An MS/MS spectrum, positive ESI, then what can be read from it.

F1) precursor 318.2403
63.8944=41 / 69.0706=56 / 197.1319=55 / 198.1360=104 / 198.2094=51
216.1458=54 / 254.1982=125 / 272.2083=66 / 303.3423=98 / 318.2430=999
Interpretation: Ion formula C18H33NNaO2+; adduct and structure open. This ion alone may not settle the call. Observed at 10.0 min.

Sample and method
Source given for the study: environmental samples
MS platform: Q Exactive HF
Preparation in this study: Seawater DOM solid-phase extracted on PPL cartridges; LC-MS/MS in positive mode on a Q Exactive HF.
Method: LC-MS/MS positive mode, Q Exactive HF
Extract: PPL solid-phase extraction
Material: seawater dissolved organic matter
Setting: incubation experiment E1
Data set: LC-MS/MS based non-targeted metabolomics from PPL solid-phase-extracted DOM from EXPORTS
